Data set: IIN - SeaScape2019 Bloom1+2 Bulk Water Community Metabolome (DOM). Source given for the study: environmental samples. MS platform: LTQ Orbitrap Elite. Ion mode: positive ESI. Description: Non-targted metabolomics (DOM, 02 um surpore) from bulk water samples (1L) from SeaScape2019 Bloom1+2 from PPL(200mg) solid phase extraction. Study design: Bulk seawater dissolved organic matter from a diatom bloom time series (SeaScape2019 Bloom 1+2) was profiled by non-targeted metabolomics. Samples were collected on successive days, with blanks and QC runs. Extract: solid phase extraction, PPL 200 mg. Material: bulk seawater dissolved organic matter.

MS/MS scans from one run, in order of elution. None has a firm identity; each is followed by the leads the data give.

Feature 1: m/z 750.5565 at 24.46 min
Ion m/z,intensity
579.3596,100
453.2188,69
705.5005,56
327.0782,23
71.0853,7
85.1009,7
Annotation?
Losses from the precursor: C2H7N to 705.5005. Small ions: 85.1009 C6H13+, 71.0853 C5H11+.

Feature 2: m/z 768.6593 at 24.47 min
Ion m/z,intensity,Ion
376.3205,100,C24H42NO2+
768.6600,65,precursor
126.0548,18,C6H8NO2+
377.3243,11,
Best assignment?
Tentative composition C48H86N3O4+.

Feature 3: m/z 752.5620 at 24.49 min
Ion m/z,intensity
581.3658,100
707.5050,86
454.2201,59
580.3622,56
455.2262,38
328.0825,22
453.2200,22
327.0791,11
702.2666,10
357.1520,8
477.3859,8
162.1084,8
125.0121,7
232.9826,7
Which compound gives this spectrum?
Losses from the precursor: C2H7N to 707.5050.

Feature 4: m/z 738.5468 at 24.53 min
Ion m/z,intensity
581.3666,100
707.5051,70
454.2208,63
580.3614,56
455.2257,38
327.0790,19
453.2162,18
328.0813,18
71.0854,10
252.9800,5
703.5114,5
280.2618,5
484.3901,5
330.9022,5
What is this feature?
Losses from the precursor: CH5N to 707.5051. Small ions: 71.0854 C5H11+.

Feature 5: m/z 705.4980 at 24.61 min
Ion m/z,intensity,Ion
453.2179,100,C27H34O4P+
327.0773,68,C18H16O4P+
579.3585,61,C36H52O4P+ (C9H18 lost)
454.2211,20,
71.0852,18,C5H11+
580.3616,17,
85.1008,14,C6H13+
705.4985,14,precursor
328.0806,8,
57.0696,4,C4H9+
Annotation?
Likely formula C45H69O4P ([M+H]+, ion C45H70O4P+). Class: Organic phosphoric acids and derivatives.
Structure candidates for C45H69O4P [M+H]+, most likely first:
- tris(4-nonylphenyl) phosphate, CCCCCCCCCc1ccc(OP(=O)(Oc2ccc(CCCCCCCCC)cc2)Oc2ccc(CCCCCCCCC)cc2)cc1 (0.09)
- tris(2-nonylphenyl) phosphate, CCCCCCCCCc1ccccc1OP(=O)(Oc1ccccc1CCCCCCCCC)Oc1ccccc1CCCCCCCCC (0.08)
- tris[2-(7-methyloctyl)phenyl] phosphate, CC(C)CCCCCCc1ccccc1OP(=O)(Oc1ccccc1CCCCCCC(C)C)Oc1ccccc1CCCCCCC(C)C (0.04)
- other (0.79)

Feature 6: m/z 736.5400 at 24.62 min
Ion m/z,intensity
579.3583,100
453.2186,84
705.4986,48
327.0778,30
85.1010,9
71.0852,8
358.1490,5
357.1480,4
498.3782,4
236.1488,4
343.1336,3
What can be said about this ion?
Losses from the precursor: CH5N to 705.4986. Small ions: 85.1010 C6H13+, 71.0852 C5H11+.

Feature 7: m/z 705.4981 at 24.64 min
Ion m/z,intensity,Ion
453.2179,100,C27H34O4P+
327.0773,69,C18H16O4P+
579.3583,61,C36H52O4P+ (C9H18 lost)
71.0852,17,C5H11+
454.2211,16,
85.1008,14,C6H13+
705.4993,13,precursor
357.1462,13,
371.1617,12,
580.3621,11,
328.0806,7,
57.0695,4,
What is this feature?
Tentative composition C45H70O4P+.
Structure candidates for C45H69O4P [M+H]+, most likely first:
- tris(2-nonylphenyl) phosphate, CCCCCCCCCc1ccccc1OP(=O)(Oc1ccccc1CCCCCCCCC)Oc1ccccc1CCCCCCCCC (0.22)
- tris(4-nonylphenyl) phosphate, CCCCCCCCCc1ccc(OP(=O)(Oc2ccc(CCCCCCCCC)cc2)Oc2ccc(CCCCCCCCC)cc2)cc1 (0.09)
- tris[2-(7-methyloctyl)phenyl] phosphate, CC(C)CCCCCCc1ccccc1OP(=O)(Oc1ccccc1CCCCCCC(C)C)Oc1ccccc1CCCCCCC(C)C (0.07)
- CC(C)CCCCCCc1ccc(OP(=O)(Oc2ccc(CCCCCCC(C)C)cc2)Oc2ccc(CCCCCCC(C)C)cc2)cc1 (in silico) (0.03)
- other (0.59)

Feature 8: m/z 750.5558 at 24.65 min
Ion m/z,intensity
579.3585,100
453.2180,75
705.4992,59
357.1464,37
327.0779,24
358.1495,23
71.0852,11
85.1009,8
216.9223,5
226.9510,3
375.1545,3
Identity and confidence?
Losses from the precursor: C2H7N to 705.4992. Small ions: 85.1009 C6H13+, 71.0852 C5H11+.

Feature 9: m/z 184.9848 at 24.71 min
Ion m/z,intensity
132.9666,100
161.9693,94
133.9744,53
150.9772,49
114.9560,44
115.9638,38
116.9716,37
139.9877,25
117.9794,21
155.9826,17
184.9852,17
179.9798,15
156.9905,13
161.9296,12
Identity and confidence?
Likely inorganic or metal-containing ion.

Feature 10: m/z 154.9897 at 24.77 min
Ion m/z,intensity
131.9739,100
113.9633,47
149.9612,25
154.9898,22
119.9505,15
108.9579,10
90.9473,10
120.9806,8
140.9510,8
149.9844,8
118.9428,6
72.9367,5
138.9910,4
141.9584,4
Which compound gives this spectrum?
Likely inorganic or metal-containing ion.

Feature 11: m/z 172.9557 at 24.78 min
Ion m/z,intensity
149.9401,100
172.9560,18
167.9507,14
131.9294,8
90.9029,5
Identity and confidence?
Likely inorganic or metal-containing ion.

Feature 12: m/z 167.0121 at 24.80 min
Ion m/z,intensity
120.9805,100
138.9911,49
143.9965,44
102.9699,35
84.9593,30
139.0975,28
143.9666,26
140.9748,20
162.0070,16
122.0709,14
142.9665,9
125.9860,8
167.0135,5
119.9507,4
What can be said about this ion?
Likely inorganic or metal-containing ion. A better scan would help confirm this.

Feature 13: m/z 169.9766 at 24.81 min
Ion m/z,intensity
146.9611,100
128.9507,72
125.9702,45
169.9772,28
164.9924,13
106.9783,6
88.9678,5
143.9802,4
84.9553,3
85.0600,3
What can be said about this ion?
Likely inorganic or metal-containing ion.

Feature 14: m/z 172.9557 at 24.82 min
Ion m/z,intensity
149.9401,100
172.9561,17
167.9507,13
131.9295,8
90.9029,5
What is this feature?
Likely inorganic or metal-containing ion.

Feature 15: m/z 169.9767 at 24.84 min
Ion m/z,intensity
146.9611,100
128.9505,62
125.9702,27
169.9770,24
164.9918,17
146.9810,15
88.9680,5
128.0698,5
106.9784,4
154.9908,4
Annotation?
Likely inorganic or metal-containing ion.
